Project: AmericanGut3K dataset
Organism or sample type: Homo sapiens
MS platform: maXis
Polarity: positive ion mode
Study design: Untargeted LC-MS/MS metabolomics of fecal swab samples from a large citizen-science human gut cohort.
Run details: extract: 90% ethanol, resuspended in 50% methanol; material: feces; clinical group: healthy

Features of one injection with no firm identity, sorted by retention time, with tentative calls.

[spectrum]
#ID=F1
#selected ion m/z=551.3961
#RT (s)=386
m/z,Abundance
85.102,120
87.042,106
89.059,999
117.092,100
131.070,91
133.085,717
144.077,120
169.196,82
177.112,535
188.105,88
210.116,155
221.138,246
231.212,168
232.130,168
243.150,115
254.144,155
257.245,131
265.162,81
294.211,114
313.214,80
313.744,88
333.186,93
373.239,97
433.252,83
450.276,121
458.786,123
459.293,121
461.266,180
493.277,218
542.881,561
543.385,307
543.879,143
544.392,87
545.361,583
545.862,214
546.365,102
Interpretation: Small ions: 169.196 C12H25+, 131.070 C6H11O3+, 117.092 C6H13O2+, 89.059 C4H9O2+, 85.102 C6H13+. Commonly read as 89.059 (polyethylene glycol unit), though other structures fit. Formula: undetermined. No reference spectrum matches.

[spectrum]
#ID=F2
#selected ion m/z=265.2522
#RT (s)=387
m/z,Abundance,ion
79.050,27,
81.069,106,C6H9+
83.084,88,
84.088,25,
85.063,32,
85.098,27,
93.069,79,C7H9+
94.073,25,
95.083,141,
97.068,13,
97.100,86,
99.081,16,C6H11O+
104.921,16,
107.049,15,
107.083,28,
109.100,113,
111.116,71,C8H15+
121.101,108,C9H13+
123.115,41,
125.133,13,C9H17+
135.116,78,C10H15+
137.133,23,C10H17+
143.144,19,C9H19O+
149.132,84,C11H17+
151.148,39,C11H19+
163.146,47,
165.163,21,C12H21+
167.183,21,
177.165,28,
181.177,21,
191.176,23,
206.188,14,
209.190,15,C14H25O+ (loss of C4H8)
247.240,295,C18H31+ (loss of H2O)
248.246,56,
265.252,999,C18H33O+ (precursor)
Interpretation: The ion is C18H33O+. A better scan would help confirm this. Estimated probability 0.98.

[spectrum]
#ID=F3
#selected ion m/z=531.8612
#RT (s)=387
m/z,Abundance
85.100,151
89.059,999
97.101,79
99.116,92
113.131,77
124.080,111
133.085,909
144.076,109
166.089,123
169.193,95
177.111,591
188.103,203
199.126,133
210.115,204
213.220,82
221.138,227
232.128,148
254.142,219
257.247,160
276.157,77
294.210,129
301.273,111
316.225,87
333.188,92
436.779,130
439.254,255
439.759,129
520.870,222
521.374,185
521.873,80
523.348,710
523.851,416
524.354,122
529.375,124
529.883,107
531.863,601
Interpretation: Small ions: 99.116 C7H15+, 97.101 C7H13+, 89.059 C4H9O2+. Commonly read as 89.059 (polyethylene glycol unit), though other structures fit. Formula: undetermined. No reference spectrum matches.

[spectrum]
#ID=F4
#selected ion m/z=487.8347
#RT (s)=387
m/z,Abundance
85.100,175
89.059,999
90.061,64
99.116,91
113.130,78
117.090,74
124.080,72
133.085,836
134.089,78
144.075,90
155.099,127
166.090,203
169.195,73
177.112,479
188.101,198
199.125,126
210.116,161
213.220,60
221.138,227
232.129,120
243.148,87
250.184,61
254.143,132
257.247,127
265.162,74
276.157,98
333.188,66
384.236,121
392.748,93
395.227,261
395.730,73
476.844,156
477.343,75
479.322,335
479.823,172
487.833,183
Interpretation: Small ions: 169.195 C12H25+, 99.116 C7H15+, 89.059 C4H9O2+, 85.100 C6H13+. Commonly read as 89.059 (polyethylene glycol unit), though other structures fit. Formula: undetermined. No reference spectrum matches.

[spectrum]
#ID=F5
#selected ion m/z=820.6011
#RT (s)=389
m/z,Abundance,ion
85.100,15,C6H13+
87.043,11,C4H7O2+
89.059,99,C4H9O2+
99.115,7,
113.131,7,C8H17+
117.090,13,C6H13O2+
131.069,8,
133.085,95,C6H13O3+
134.088,6,
161.116,6,C8H17O3+
169.194,18,C12H25+
177.111,50,C8H17O4+
213.221,12,C14H29O+
221.137,9,C10H21O5+
257.247,21,C16H33O2+
301.273,9,C18H37O3+
803.573,69,C40H83O15+ (loss of NH3)
804.573,24,
805.579,6,
820.601,999,C40H86NO15+ (precursor)
Interpretation: Likely formula C40H82O15 ([M+NH4]+, ion C40H86NO15+). Estimated probability 0.85.
Candidates for C40H82O15 [M+NH4]+, with the chance of each: 44% CCCCCCCCCCCCOCCOCCOCCOCCOCCOCCOCCOCCOCCOCCOCCOCCOCCOCCO; 56% something else

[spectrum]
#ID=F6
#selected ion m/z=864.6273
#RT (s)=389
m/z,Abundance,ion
85.101,16,C6H13+
87.043,30,
89.059,225,C4H9O2+
90.063,8,
99.116,18,C7H15+
113.130,12,
117.090,27,C6H13O2+
127.149,6,
131.070,21,C6H11O3+
133.085,225,C6H13O3+
134.087,18,
135.102,7,
161.115,12,
169.194,35,C12H25+
170.197,6,
175.101,9,
177.112,107,C8H17O4+
178.116,8,
213.221,24,C14H29O+
214.226,5,
219.121,6,
221.138,23,C10H21O5+
257.248,19,C16H33O2+
265.162,13,
301.276,12,
431.314,16,C27H43O4+
432.325,8,
803.570,11,C40H83O15+ (loss of C2H7NO)
804.582,6,
847.597,55,C42H87O16+ (loss of NH3)
848.607,22,
849.603,5,
864.628,999,C42H90NO16+ (precursor)
Interpretation: Likely formula C42H86O16 ([M+NH4]+, ion C42H90NO16+). Estimated probability 0.75.
Candidates for C42H86O16 [M+NH4]+, with the chance of each: 30% CCCCCCCCCCCCOCCOCCOCCOCCOCCOCCOCCOCCOCCOCCOCCOCCOCCOCCOCCO; 70% something else

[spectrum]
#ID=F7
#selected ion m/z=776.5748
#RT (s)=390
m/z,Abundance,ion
85.100,16,C6H13+
87.043,11,C4H7O2+
89.059,112,C4H9O2+
99.117,9,C7H15+
113.131,9,C8H17+
117.090,13,C6H13O2+
133.085,102,C6H13O3+
134.088,8,
169.195,20,C12H25+
175.098,6,
177.112,54,C8H17O4+
178.117,5,
213.222,11,C14H29O+
221.137,14,C10H21O5+
257.249,13,C16H33O2+
265.164,5,C12H25O6+
301.275,11,C18H37O3+
715.520,5,C36H75O13+ (loss of C2H7NO)
759.548,81,C38H79O14+ (loss of NH3)
760.551,34,
761.546,6,
776.575,999,C38H82NO14+ (precursor)
Interpretation: [M+NH4]+ of C38H78O14; a weak lead is CCCCCCCCCCCCOCCOCCOCCOCCOCCOCCOCCOCCOCCOCCOCCOCCOCCO or something close to it. Likely class: Organooxygen compounds. Estimated probability 0.52.
Candidates for C38H78O14 [M+NH4]+, with the chance of each: 37% CCCCCCCCCCCCOCCOCCOCCOCCOCCOCCOCCOCCOCCOCCOCCOCCOCCO; 63% something else

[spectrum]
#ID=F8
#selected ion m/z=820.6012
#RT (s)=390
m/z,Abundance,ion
83.085,6,
85.100,34,
87.043,22,C4H7O2+
89.059,216,C4H9O2+
97.100,6,
99.115,18,
107.071,5,
111.117,10,C8H15+
113.132,15,C8H17+
117.090,29,C6H13O2+
127.147,6,
131.069,18,
133.085,190,C6H13O3+
134.088,9,
135.100,6,
161.116,7,
169.194,34,C12H25+
175.096,15,C8H15O4+
177.112,80,C8H17O4+
178.115,9,
213.222,23,C14H29O+
221.138,17,C10H21O5+
257.249,24,
301.274,27,C18H37O3+
397.244,5,
759.546,13,C38H79O14+ (loss of C2H7NO)
803.576,53,C40H83O15+ (loss of NH3)
804.577,24,
805.584,6,
817.561,7,
820.601,999,C40H86NO15+ (precursor)
Interpretation: Likely formula C40H82O15 ([M+NH4]+, ion C40H86NO15+). Likely class: Organooxygen compounds. Estimated probability 0.85.
Candidates for C40H82O15 [M+NH4]+, with the chance of each: 44% CCCCCCCCCCCCOCCOCCOCCOCCOCCOCCOCCOCCOCCOCCOCCOCCOCCOCCO; 56% something else

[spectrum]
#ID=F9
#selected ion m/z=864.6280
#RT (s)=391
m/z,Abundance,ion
85.101,27,C6H13+
87.044,22,C4H7O2+
89.059,216,C4H9O2+
90.061,11,
99.115,14,
111.117,10,C8H15+
113.060,9,C6H9O2+
113.132,15,C8H17+
117.091,42,C6H13O2+
131.070,21,C6H11O3+
133.085,225,C6H13O3+
134.089,10,
161.116,5,
169.195,38,C12H25+
170.198,7,
175.094,10,
177.112,81,C8H17O4+
178.116,6,
213.220,35,C14H29O+
214.225,6,
221.138,16,C10H21O5+
257.247,24,C16H33O2+
271.200,6,
301.275,24,C18H37O3+
309.195,5,
327.195,6,
353.215,6,
431.315,10,C27H43O4+
803.579,14,
847.600,51,C42H87O16+ (loss of NH3)
848.602,22,
849.601,5,
861.504,6,
861.558,6,
864.628,999,C42H90NO16+ (precursor)
Interpretation: Likely formula C42H86O16 ([M+NH4]+, ion C42H90NO16+). Estimated probability 0.75.
Candidates for C42H86O16 [M+NH4]+, with the chance of each: 30% CCCCCCCCCCCCOCCOCCOCCOCCOCCOCCOCCOCCOCCOCCOCCOCCOCCOCCOCCO; 70% something else

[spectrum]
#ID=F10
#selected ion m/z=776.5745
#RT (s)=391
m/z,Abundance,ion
85.101,37,C6H13+
87.043,17,
89.059,199,C4H9O2+
90.062,7,
97.100,8,
99.116,12,C7H15+
103.037,5,
111.116,6,
117.090,23,C6H13O2+
127.148,6,
131.068,6,
133.085,187,C6H13O3+
134.089,12,
169.195,21,C12H25+
177.111,94,C8H17O4+
178.111,8,
213.221,17,C14H29O+
221.137,20,C10H21O5+
257.249,24,
265.164,8,C12H25O6+
301.273,19,C18H37O3+
309.192,6,
591.354,6,
715.525,7,
716.535,6,
759.548,81,C38H79O14+ (loss of NH3)
760.549,38,
761.571,7,
773.465,7,
773.529,7,
776.575,999,C38H82NO14+ (precursor)
Interpretation: [M+NH4]+ of C38H78O14; a weak lead is CCCCCCCCCCCCOCCOCCOCCOCCOCCOCCOCCOCCOCCOCCOCCOCCOCCO or something close to it. Likely class: Organooxygen compounds. Estimated probability 0.52.
Candidates for C38H78O14 [M+NH4]+, with the chance of each: 37% CCCCCCCCCCCCOCCOCCOCCOCCOCCOCCOCCOCCOCCOCCOCCOCCOCCO; 63% something else

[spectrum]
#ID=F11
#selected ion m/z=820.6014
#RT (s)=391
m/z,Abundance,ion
85.100,40,C6H13+
87.043,35,C4H7O2+
89.059,240,C4H9O2+
90.061,16,
97.100,10,C7H13+
99.115,17,
113.131,17,
117.091,36,C6H13O2+
127.146,8,
131.070,19,C6H11O3+
133.085,252,C6H13O3+
134.088,9,
135.100,10,
159.100,7,
161.119,5,
169.194,32,C12H25+
175.096,12,C8H15O4+
177.111,128,C8H17O4+
178.115,19,
213.219,31,
219.122,6,
221.136,18,
257.248,36,C16H33O2+
258.246,6,
265.164,10,C12H25O6+
301.275,18,C18H37O3+
635.381,6,
759.547,15,C38H79O14+ (loss of C2H7NO)
760.552,11,
803.569,53,C40H83O15+ (loss of NH3)
804.580,22,
805.577,7,
817.488,7,
817.550,7,
818.508,9,
820.601,999,C40H86NO15+ (precursor)
Interpretation: Likely formula C40H82O15 ([M+NH4]+, ion C40H86NO15+). Likely class: Organooxygen compounds. Estimated probability 0.85.
Candidates for C40H82O15 [M+NH4]+, with the chance of each: 44% CCCCCCCCCCCCOCCOCCOCCOCCOCCOCCOCCOCCOCCOCCOCCOCCOCCOCCO; 56% something else

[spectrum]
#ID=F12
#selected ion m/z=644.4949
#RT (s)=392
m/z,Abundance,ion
85.100,37,C6H13+
87.044,16,C4H7O2+
89.059,174,C4H9O2+
97.101,10,C7H13+
99.115,16,
103.038,43,
103.075,6,
113.131,15,
117.091,22,C6H13O2+
127.148,6,
131.069,15,C6H11O3+
133.085,165,C6H13O3+
134.088,15,
147.065,8,
161.115,7,
169.194,29,C12H25+
177.112,73,C8H17O4+
191.089,10,
213.220,22,C14H29O+
221.138,26,C10H21O5+
235.116,19,C10H19O6+
257.247,46,C16H33O2+
265.166,10,
301.275,29,C18H37O3+
302.277,8,
309.190,9,C14H29O7+
323.176,8,
345.301,6,
459.282,15,C20H43O11+
473.261,8,
627.470,210,C32H67O11+ (loss of NH3)
628.474,78,
629.473,21,
641.451,29,
642.455,20,
644.495,999,C32H70NO11+ (precursor)
Interpretation: [M+NH4]+ of C32H66O11; a weak lead is CCCCCCCCCCCCOCCOCCOCCOCCOCCOCCOCCOCCOCCOCCO or something close to it. Likely class: Organooxygen compounds. Estimated probability 0.51.
Candidates for C32H66O11 [M+NH4]+, with the chance of each: 51% CCCCCCCCCCCCOCCOCCOCCOCCOCCOCCOCCOCCOCCOCCO; 49% something else

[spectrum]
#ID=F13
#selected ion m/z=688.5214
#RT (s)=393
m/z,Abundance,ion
85.100,21,C6H13+
87.043,16,C4H7O2+
89.058,117,
97.100,5,
99.116,8,C7H15+
103.038,26,C4H7O3+
113.132,6,C8H17+
117.090,15,C6H13O2+
127.147,7,
133.085,108,C6H13O3+
134.090,10,
147.066,8,
169.195,23,C12H25+
177.112,56,C8H17O4+
178.117,6,
191.091,8,C8H15O5+
213.221,12,C14H29O+
221.136,20,C10H21O5+
235.117,7,C10H19O6+
257.247,31,C16H33O2+
258.251,6,
265.163,6,C12H25O6+
301.275,22,C21H35N+•
503.309,7,
627.465,8,C32H67O11+ (loss of C2H7NO)
671.495,142,C34H71O12+ (loss of NH3)
672.496,58,
673.501,12,
685.414,11,
685.473,16,
686.481,7,
688.521,999,C34H74NO12+ (precursor)
Interpretation: Likely formula C34H70O12 ([M+NH4]+, ion C34H74NO12+). Likely class: Organooxygen compounds. Estimated probability 0.87.
Candidates for C34H70O12 [M+NH4]+, with the chance of each: 48% CCCCCCCCCCCCOCCOCCOCCOCCOCCOCCOCCOCCOCCOCCOCCO; 52% something else

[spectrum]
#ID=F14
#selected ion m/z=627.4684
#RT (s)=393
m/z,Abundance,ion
85.100,86,C6H13+
87.044,55,C4H7O2+
89.058,609,
90.062,38,
91.075,24,
99.116,29,C7H15+
107.070,29,C4H11O3+
113.132,40,C8H17+
117.091,80,C6H13O2+
131.069,40,C6H11O3+
133.085,700,
134.089,61,
161.117,32,C8H17O3+
169.194,80,C12H25+
175.098,41,
177.111,436,C8H17O4+
178.116,38,
213.221,84,C14H29O+
221.137,142,C10H21O5+
257.248,241,C16H33O2+
258.252,44,
265.162,70,
283.175,28,C12H27O7+
301.272,186,C18H37O3+
302.275,37,
309.189,59,C14H29O7+
327.202,32,C14H31O8+
353.215,63,C16H33O8+
371.228,37,C16H35O9+
415.255,26,
441.271,25,
459.279,144,C20H43O11+
460.285,41,
539.415,27,
583.444,40,C30H63O10+ (loss of C2H4O)
627.468,999,C32H67O11+ (precursor)
Interpretation: Likely formula C32H66O11 ([M+H]+, ion C32H67O11+). Likely class: Organooxygen compounds. Estimated probability 0.98.
Candidates for C32H66O11 [M+H]+, with the chance of each: 46% CCCCCCCCCCCCOCCOCCOCCOCCOCCOCCOCCOCCOCCOCCO; 54% something else

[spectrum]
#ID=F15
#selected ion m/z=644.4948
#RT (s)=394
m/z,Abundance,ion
85.100,39,
87.043,22,C4H7O2+
89.059,200,C4H9O2+
90.062,11,
99.116,24,C7H15+
103.038,71,C4H7O3+
113.131,16,
117.090,28,C6H13O2+
131.069,10,C6H11O3+
133.085,194,C6H13O3+
134.088,11,
147.063,15,
147.102,9,
161.116,9,
169.195,28,C12H25+
177.111,84,C8H17O4+
191.091,16,C8H15O5+
213.221,28,C14H29O+
221.138,19,C10H21O5+
235.117,20,C10H19O6+
257.246,51,C16H33O2+
258.250,13,
265.165,12,C12H25O6+
279.144,9,C12H23O7+
301.273,54,C18H37O3+
459.281,18,C20H43O11+
473.261,13,
539.417,9,
583.444,11,C30H63O10+ (loss of C2H7NO)
627.469,228,C32H67O11+ (loss of NH3)
628.472,86,
629.480,16,
641.385,12,
641.447,40,
642.448,19,
644.495,999,C32H70NO11+ (precursor)
Interpretation: [M+NH4]+ of C32H66O11; a weak lead is CCCCCCCCCCCCOCCOCCOCCOCCOCCOCCOCCOCCOCCOCCO or something close to it. Likely class: Organooxygen compounds. Estimated probability 0.50.
Candidates for C32H66O11 [M+NH4]+, with the chance of each: 50% CCCCCCCCCCCCOCCOCCOCCOCCOCCOCCOCCOCCOCCOCCO; 50% something else

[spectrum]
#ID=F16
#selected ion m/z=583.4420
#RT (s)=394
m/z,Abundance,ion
85.100,140,
87.043,45,C4H7O2+
89.058,978,
99.115,76,
107.070,42,C4H11O3+
113.132,47,C8H17+
117.091,84,C6H13O2+
127.149,36,
131.071,52,
133.085,914,C6H13O3+
134.086,77,
161.116,56,C8H17O3+
169.193,127,
175.098,46,
177.111,552,C8H17O4+
178.113,62,
213.221,193,C14H29O+
221.137,133,C10H21O5+
222.144,41,
239.148,35,
257.247,337,C16H33O2+
258.251,66,
265.165,94,C12H25O6+
283.175,44,C12H27O7+
301.272,189,C18H37O3+
302.276,34,
309.190,54,C14H29O7+
327.198,28,
353.218,36,
371.230,40,
415.252,260,C18H39O10+
416.258,35,
451.362,33,
495.384,38,
539.421,50,
583.443,999,C30H63O10+ (precursor)
Interpretation: The ion is C30H63O10+. Estimated probability 1.00.
